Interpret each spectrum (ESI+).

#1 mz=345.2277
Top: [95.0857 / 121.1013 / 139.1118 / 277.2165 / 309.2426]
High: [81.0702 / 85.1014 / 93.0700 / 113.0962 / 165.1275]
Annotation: Likely formula C18H32O6 ([M+H]+, ion C18H33O6+). RT 608 s.
Peak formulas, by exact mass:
  165.1275 C11H17O+ (C7H16O5 lost)
  139.1118 C9H15O+
  121.1013 C9H13+
  113.0962 C7H13O+
  95.0857 C7H11+
  93.0700 C7H9+
  85.1014 C6H13+
  81.0702 C6H9+

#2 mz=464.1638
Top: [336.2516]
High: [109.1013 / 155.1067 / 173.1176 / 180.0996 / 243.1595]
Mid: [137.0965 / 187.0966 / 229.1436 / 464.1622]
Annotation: By mass alone: 173.1176 C9H17O3+, 155.1067 C9H15O2+, 137.0965 C9H13O+, 109.1013 C8H13+. RT 609 s.

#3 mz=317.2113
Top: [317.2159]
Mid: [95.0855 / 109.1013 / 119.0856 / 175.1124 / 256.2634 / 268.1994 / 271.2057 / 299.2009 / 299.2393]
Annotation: Mass differences fit H2O to 299.2009, CH2O2 to 271.2057. By mass alone: 119.0856 C9H11+, 109.1013 C8H13+, 95.0855 C7H11+. RT 619 s.

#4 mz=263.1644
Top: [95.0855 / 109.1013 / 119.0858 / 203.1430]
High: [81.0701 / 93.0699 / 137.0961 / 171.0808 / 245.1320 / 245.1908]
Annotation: Likely formula C16H22O3 ([M+H]+, ion C16H23O3+). RT 630 s.
Peak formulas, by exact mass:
  203.1430 C14H19O+ (C2H4O2 lost)
  137.0961 C9H13O+ (C7H10O2 lost)
  119.0858 C9H11+ (C7H12O3 lost)
  109.1013 C8H13+ (C8H10O3 lost)
  95.0855 C7H11+ (C9H12O3 lost)
  93.0699 C7H9+ (C9H14O3 lost)
  81.0701 C6H9+ (C10H14O3 lost)

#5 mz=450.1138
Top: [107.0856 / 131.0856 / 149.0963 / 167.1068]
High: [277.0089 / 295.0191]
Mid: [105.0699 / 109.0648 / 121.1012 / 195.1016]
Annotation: By mass alone: 167.1068 C10H15O2+, 149.0963 C10H13O+, 131.0856 C10H11+, 121.1012 C9H13+, 109.0648 C7H9O+, 107.0856 C8H11+, 105.0699 C8H9+. Tentative formulas, best first: C28H17FNO4+ (97% of fragment height); C22H25ClNO5S+ (100% of fragment height). RT 633 s.

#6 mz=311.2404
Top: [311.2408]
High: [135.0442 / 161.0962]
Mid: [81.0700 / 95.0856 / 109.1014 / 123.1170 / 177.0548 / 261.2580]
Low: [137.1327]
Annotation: By mass alone: 137.1327 C10H17+, 123.1170 C9H15+, 109.1014 C8H13+, 95.0856 C7H11+, 81.0700 C6H9+. RT 663 s.

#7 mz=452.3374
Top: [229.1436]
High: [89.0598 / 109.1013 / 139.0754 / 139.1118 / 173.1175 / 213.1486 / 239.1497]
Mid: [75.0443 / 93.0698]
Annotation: Tentative composition C26H46NO5+. The call may need more than this one scan. RT 693 s.
Peak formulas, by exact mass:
  229.1436 C12H21O4+
  213.1486 C12H21O3+
  173.1175 C9H17O3+
  139.1118 C9H15O+
  139.0754 C8H11O2+
  109.1013 C8H13+
  93.0698 C7H9+
  75.0443 C3H7O2+
Chance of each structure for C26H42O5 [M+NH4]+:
  CC(C)C1=CC2=C(CC1)C1(C)CCCC(C)(C(=O)OCCOCCOCCO)C1CC2: 0.25
  C=CC1(C)CCC2C(=CCC3C(C)(C(=O)OCCOCCOCCO)CCCC23C)C1: 0.11
  not listed: 0.64

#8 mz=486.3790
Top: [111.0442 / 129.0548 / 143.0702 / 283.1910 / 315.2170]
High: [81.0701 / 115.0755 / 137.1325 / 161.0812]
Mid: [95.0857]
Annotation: Likely formula C27H48O6 ([M+NH4]+, ion C27H52NO6+). RT 713 s.
Peak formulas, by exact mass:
  315.2170 C17H31O5+ (C10H21NO lost)
  283.1910 C16H27O4+
  161.0812 C7H13O4+
  143.0702 C7H11O3+
  137.1325 C10H17+
  129.0548 C6H9O3+
  115.0755 C6H11O2+
  111.0442 C6H7O2+
  95.0857 C7H11+
  81.0701 C6H9+

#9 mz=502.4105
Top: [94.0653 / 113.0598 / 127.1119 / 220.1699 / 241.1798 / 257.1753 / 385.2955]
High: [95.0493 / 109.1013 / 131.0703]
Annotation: Tentative composition C28H56NO6+. A better scan would help confirm this. RT 719 s.
Peak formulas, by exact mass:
  385.2955 C22H41O5+ (C6H15NO lost)
  257.1753 C14H25O4+
  241.1798 C14H25O3+
  220.1699 C14H22NO+
  131.0703 C6H11O3+
  127.1119 C8H15O+
  113.0598 C6H9O2+
  109.1013 C8H13+
  95.0493 C6H7O+
  94.0653 C6H8N+

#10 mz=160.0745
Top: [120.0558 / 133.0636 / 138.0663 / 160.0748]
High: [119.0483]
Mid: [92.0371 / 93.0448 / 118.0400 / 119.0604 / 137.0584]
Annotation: Mass differences fit HCN to 133.0636. By mass alone: 120.0558 C6H6N3+, 119.0604 C7H7N2+, 118.0400 C6H4N3+, 93.0448 C5H5N2+. RT 767 s.

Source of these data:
Source given for the study: environmental samples
Instrument: Q Exactive
Setting: coral reef
Material: reef water dissolved organic matter
Data set: Moorea2021 Diel PearlJam Recharge
